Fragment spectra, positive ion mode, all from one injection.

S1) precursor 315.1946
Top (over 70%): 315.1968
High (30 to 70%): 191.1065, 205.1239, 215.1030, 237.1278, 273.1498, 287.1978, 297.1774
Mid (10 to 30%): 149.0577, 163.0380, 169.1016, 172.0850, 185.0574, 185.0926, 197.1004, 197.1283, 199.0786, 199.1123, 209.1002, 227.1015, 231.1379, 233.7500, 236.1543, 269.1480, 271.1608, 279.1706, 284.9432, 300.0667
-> Likely formula C20H26O3 ([M+H]+, ion C20H27O3+). Observed at 289 s.

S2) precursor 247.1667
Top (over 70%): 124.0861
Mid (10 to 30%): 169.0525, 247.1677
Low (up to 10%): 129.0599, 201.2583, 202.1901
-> Tentative composition C12H19N6+. This scan alone may not settle the call. Observed at 290 s.

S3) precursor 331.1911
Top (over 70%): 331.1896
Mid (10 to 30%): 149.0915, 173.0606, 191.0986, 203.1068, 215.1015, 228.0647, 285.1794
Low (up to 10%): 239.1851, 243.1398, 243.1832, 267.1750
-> Main product ions: 267.1750 C19H23O+, 203.1068 C13H15O2+, 173.0606 C11H9O2+. Composition C20H27O4+; not identified further. Observed at 300 s.

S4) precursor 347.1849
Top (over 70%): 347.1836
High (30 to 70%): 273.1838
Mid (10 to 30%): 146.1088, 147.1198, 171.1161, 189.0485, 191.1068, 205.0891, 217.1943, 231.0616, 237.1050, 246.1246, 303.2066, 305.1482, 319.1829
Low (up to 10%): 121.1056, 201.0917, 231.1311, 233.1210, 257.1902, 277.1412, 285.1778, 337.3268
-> Main product ions: 273.1838 C18H25O2+, 217.1943 C16H25+, 191.1068 C12H15O2+, 171.1161 C13H15+. Tentative composition C20H27O5+. Observed at 306 s.

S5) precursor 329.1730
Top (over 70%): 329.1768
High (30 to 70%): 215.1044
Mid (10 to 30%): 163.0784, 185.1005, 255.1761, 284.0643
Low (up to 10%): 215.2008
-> Tentative composition C20H25O4+. Another ion of the same compound would help confirm this. Observed at 307 s.

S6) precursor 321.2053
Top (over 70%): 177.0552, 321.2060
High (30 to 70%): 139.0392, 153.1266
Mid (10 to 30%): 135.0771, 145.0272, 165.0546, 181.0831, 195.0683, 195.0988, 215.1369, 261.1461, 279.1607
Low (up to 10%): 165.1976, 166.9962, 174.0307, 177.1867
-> Assigned ions: 177.0552 C10H9O3+, 153.1266 C10H17O+. Likely formula C19H28O4 ([M+H]+, ion C19H29O4+). Observed at 316 s.
Possible structures for C19H28O4 [M+H]+ (probability): COc1cc(C=CC(=O)OCCCCCCC(C)C)ccc1O: 29%; nonyl 3-(4-hydroxy-3-methoxyphenyl)prop-2-enoate, CCCCCCCCCOC(=O)C=Cc1ccc(O)c(OC)c1: 12%; 5-hydroxy-1-(4-hydroxy-3-methoxyphenyl)dodec-1-en-3-one, CCCCCCCC(O)CC(=O)C=Cc1ccc(O)c(OC)c1: 4%; not listed: 55%

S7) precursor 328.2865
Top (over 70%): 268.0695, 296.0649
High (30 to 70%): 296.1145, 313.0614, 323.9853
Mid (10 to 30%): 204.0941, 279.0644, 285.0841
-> Tentative composition C19H38NO3+. This scan alone may not settle the call. Much of the strong signal is not assigned to this ion. Observed at 317 s.

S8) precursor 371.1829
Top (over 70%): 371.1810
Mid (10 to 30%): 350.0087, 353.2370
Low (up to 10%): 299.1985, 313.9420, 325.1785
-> Tentative composition C20H28NaO5+. This scan alone may not settle the call. Observed at 320 s.

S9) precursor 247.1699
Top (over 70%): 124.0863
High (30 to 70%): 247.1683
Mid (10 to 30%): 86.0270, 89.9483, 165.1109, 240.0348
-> Tentative composition C16H23O2+. This scan alone may not settle the call. Much of the strong signal is not assigned to this ion. Observed at 325 s.

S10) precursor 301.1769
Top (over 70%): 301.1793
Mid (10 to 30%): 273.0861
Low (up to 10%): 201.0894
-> Tentative composition C17H26NaO3+. Another ion of the same compound would help confirm this. Observed at 330 s.

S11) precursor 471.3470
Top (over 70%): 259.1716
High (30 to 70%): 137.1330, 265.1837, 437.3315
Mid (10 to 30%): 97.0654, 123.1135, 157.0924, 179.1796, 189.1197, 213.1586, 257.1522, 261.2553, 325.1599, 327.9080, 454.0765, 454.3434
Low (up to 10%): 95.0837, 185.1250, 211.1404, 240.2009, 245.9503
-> Peaks explained: 257.1522 C17H21O2+, 137.1330 C10H17+. Tentative composition C30H47O4+. Observed at 331 s.

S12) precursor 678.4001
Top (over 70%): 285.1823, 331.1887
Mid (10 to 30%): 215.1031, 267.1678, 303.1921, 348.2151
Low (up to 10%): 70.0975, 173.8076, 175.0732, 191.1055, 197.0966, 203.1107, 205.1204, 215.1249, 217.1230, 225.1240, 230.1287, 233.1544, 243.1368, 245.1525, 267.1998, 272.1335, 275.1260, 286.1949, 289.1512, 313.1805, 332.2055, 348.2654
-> Tentatively Carnosol, CC(C)c1cc2c(c(O)c1O)C13CCCC(C)(C)C1CC2OC3=O or a related isomer (C20H26O4, [2M+NH4]+). Another ion of the same compound would help confirm this. Observed at 335 s.

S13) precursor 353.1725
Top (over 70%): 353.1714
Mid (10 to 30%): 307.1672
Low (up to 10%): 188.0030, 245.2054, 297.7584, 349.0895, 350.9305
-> Tentative composition C20H26NaO4+. This scan alone may not settle the call. Observed at 335 s.

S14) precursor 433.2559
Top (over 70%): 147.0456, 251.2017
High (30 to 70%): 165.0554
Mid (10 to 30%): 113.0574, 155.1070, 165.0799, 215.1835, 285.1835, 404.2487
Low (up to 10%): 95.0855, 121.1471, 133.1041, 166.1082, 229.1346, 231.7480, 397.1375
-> Tentative composition C25H37O6+. This scan alone may not settle the call. Observed at 335 s.

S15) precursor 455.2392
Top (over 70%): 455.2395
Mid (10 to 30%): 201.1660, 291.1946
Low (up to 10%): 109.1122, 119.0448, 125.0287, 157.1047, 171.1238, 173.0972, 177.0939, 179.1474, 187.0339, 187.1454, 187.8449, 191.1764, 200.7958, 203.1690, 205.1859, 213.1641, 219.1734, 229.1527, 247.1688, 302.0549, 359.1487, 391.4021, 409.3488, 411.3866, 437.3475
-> Tentative composition C25H36NaO6+. This scan alone may not settle the call. Observed at 336 s.

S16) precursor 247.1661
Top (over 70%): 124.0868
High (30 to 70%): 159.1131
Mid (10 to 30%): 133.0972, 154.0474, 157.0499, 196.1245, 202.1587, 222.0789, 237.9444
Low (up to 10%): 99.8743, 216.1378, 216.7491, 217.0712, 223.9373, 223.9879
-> Tentative composition C12H19N6+. This scan alone may not settle the call. Much of the strong signal is not assigned to this ion. Observed at 337 s.

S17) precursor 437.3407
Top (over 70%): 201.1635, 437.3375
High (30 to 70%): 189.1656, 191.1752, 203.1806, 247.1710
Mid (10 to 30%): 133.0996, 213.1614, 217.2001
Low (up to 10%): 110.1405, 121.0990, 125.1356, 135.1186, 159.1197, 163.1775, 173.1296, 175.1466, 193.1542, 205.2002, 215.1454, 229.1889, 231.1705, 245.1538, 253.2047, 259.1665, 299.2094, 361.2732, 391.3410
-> Composition C30H45O2+; not identified further. This scan alone may not settle the call. Observed at 338 s.

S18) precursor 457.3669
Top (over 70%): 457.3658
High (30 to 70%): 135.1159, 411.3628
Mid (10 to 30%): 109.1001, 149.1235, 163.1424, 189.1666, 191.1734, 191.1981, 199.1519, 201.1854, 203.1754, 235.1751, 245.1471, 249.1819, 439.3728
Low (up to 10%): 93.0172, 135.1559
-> Fragments: 411.3628 C29H47O+, 135.1159 C10H15+. Composition C30H49O3+; not identified further. Observed at 344 s.

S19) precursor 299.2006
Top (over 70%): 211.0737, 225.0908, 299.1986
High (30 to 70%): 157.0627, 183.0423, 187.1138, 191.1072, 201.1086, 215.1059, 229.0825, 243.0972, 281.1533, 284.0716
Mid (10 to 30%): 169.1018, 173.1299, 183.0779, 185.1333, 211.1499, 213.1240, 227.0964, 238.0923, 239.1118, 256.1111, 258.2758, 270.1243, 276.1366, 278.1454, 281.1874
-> Fragment formulas: 215.1059 C14H15O2+, 191.1072 C12H15O2+, 185.1333 C14H17+, 169.1018 C13H13+. Tentative composition C20H27O2+. Much of the strong signal is not assigned to this ion. Observed at 346 s.

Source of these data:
Source: Rosmarinus officinalis
Mass spectrometer: Maxis II qTOF
Material: leaf
Setting: plant zone 1
Method: Maxis II qTOF
Dataset: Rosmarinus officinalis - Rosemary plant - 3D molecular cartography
Keywords: Rosmary, 3d molecular cartography
